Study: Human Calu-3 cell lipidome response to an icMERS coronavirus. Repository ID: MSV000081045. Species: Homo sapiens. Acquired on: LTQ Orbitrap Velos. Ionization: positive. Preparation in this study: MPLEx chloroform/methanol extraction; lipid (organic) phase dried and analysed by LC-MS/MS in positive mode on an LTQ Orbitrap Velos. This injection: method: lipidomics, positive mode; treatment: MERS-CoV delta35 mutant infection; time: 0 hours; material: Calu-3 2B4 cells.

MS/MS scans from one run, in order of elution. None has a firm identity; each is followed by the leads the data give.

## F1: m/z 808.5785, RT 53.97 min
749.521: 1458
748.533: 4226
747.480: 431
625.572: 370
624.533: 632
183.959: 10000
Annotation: Best ion formula, uncertain: C46H83NO8P+. A better scan would help confirm this. Some main peaks are unassigned, so the spectrum may be mixed.

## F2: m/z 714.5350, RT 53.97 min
714.538: 2891 <precursor>
655.465: 10000 <C35H69NaO7P+ (loss of C3H9N)>
531.473: 1024 <C33H64NaO3+>
509.491: 3523 <C33H65O3+>
184.073: 406
146.981: 1853 <C2H5NaO4P+>
Annotation: Likely the lipid PC O-30:0 (C38H78NO7P, [M+Na]+).

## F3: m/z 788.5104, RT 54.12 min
788.517: 1501 <precursor>
746.480: 432
745.476: 3252 <C41H71NaO8P+ (loss of C2H5N)>
665.509: 334
648.503: 1184
647.499: 10000
625.517: 2014
603.533: 1382 <C39H71O4+>
463.221: 362
339.288: 456 <C21H39O3+>
186.077: 450
185.076: 496
184.073: 3647
164.008: 4138 <C2H8NNaO4P+>
120.966: 1321
Annotation: Best ion formula, uncertain: C43H76NNaO8P+. Class: Glycerophospholipids.

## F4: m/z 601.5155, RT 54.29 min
601.515: 909 <precursor>
163.148: 1031 <C12H19+>
161.132: 963 <C12H17+>
149.132: 1711 <C11H17+>
147.116: 990 <C11H15+>
137.132: 1033 <C10H17+>
135.116: 4204 <C10H15+>
133.101: 1565 <C10H13+>
123.116: 2983 <C9H15+>
121.101: 4768 <C9H13+>
119.085: 1215 <C9H11+>
111.116: 1049 <C8H15+>
109.101: 5645 <C8H13+>
107.085: 3064 <C8H11+>
97.101: 2456 <C7H13+>
95.085: 10000 <C7H11+>
93.069: 3516 <C7H9+>
91.054: 1193 <C7H7+>
Annotation: Ion C39H69O4+, likely [M+H-H2O]+ of C39H70O5; structure open.

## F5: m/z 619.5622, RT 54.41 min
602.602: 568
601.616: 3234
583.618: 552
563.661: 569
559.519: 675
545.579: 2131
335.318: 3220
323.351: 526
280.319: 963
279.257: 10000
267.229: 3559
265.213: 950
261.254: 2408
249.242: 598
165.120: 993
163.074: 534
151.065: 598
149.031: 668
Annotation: Ion formula C40H75O4+; adduct and structure open. A better scan would help confirm this.

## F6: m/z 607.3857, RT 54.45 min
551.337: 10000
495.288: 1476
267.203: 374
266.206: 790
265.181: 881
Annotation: Best ion formula, uncertain: C38H56O4P+. A better scan would help confirm this. Some main peaks are unassigned, so the spectrum may be mixed.

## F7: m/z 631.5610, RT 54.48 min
631.564: 8003 <precursor>
395.314: 1179 <C24H43O4+>
341.303: 10000 <C21H41O3+>
273.257: 925 <C20H33+>
267.268: 795 <C18H35O+>
175.147: 709 <C13H19+>
161.132: 1177 <C12H17+>
137.132: 932 <C10H17+>
135.116: 794 <C10H15+>
133.101: 847 <C10H13+>
123.116: 1891 <C9H15+>
121.101: 1212 <C9H13+>
111.116: 929 <C8H15+>
109.101: 3477 <C8H13+>
107.085: 696 <C8H11+>
97.100: 1731 <C7H13+>
97.064: 749 <C6H9O+>
95.085: 4829 <C7H11+>
Annotation: Ion C41H75O4+, likely [M+H-H2O]+ of C41H76O5; structure open. Class: Glycerolipids.

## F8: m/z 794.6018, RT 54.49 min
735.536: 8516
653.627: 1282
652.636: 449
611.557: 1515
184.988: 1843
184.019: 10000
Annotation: Best ion formula, uncertain: C46H85NO7P+. A better scan would help confirm this.

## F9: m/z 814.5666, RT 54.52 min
814.569: 1328 <precursor>
771.491: 555
756.500: 2893
755.496: 10000 <C43H73NaO7P+ (loss of C3H9N)>
674.518: 511
673.514: 1628
651.533: 492
632.508: 1158
631.504: 4324
630.551: 671
629.547: 1753
610.526: 361
609.522: 1284
207.998: 796 <C3H8NNaO6P+>
184.073: 1171
164.008: 1000 <C2H8NNaO4P+>
146.982: 1503 <C2H5NaO4P+>
120.966: 368
Annotation: Likely the lipid PC O-38:6 (C46H82NO7P, [M+Na]+).

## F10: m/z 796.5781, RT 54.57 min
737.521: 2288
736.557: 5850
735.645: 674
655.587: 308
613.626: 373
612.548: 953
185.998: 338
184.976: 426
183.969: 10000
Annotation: Best ion formula, uncertain: C45H83NO8P+. A better scan would help confirm this. Some main peaks are unassigned, so the spectrum may be mixed.

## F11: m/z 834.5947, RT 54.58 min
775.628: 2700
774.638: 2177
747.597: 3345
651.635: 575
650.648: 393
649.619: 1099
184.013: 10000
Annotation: Best ion formula, uncertain: C48H85NO8P+.

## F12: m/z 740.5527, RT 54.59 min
740.554: 2886 <precursor>
682.484: 686
681.480: 10000 <C37H71NaO7P+ (loss of C3H9N)>
599.501: 323
557.489: 1368
535.507: 3064 <C35H67O3+>
184.073: 372
146.981: 1893 <C2H5NaO4P+>
Annotation: Tentatively the lipid PC O-32:1 (C40H80NO7P, [M+Na]+).

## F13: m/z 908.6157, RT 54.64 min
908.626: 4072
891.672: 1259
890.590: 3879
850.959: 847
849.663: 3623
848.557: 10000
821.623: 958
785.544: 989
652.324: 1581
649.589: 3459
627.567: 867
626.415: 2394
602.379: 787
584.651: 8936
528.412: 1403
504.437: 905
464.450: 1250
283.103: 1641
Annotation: Best ion formula, uncertain: C47H91NO13P+.

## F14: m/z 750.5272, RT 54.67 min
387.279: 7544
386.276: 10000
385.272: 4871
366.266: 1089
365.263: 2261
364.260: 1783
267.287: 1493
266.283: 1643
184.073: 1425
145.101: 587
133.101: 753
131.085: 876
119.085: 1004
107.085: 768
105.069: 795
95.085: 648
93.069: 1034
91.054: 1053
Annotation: Low-mass fragments fit 145.101 C11H13+, 133.101 C10H13+, 131.085 C10H11+, 119.085 C9H11+, 107.085 C8H11+, 105.069 C8H9+, 95.085 C7H11+, 93.069 C7H9+, 91.054 C7H7+. No confident formula. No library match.

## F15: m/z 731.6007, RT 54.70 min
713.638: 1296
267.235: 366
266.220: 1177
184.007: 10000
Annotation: Ion formula C41H84N2O6P+; adduct and structure open.

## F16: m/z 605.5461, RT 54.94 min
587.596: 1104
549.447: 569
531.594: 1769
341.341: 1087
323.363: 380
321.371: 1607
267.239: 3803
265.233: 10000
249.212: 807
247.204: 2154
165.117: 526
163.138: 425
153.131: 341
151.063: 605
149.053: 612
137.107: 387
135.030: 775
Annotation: Ion formula C39H73O4+; adduct and structure open. A better scan would help confirm this.

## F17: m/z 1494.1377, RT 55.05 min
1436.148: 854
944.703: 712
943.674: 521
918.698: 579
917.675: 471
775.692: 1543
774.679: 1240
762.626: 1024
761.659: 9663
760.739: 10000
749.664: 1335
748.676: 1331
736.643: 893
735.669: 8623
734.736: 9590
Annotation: Best ion formula, uncertain: C80H164N2NaO16P2+. Another ion of the same compound would help confirm this. Some main peaks are unassigned, so the spectrum may be mixed.

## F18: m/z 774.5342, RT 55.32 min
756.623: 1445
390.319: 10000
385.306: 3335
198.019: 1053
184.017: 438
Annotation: Best ion formula, uncertain: C45H77NO7P+. A better scan would help confirm this.

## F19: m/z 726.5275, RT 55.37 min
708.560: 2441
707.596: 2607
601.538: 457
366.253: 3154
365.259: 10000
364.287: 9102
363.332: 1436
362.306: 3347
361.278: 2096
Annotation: Best ion formula, uncertain: C41H75NO7P+. The selected precursor is its M+2 isotope peak.

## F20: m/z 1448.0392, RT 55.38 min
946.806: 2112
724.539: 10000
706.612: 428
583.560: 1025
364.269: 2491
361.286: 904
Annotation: Best ion formula, uncertain: C82H149N2O14P2+. Another ion of the same compound would help confirm this. Some main peaks are unassigned, so the spectrum may be mixed.

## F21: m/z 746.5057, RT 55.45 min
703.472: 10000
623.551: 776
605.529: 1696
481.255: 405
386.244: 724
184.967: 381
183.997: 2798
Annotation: Best ion formula, uncertain: C41H74NNaO7P+.

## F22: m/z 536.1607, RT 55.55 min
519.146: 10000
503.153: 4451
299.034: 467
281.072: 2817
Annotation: Reads as siloxane background ion. A better scan would help confirm this.

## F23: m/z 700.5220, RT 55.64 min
682.597: 1472
390.294: 432
364.320: 10000 <C23H42NO2+>
337.336: 3574
Annotation: Best ion formula, uncertain: C39H75NO7P+. Class: Glycerophospholipids. A better scan would help confirm this.

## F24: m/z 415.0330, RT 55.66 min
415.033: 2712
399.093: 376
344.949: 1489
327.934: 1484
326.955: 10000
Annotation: Reads as inorganic or metal-containing ion.

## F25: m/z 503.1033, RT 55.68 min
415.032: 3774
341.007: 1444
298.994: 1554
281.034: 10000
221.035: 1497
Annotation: Reads as siloxane background ion. A better scan would help confirm this.
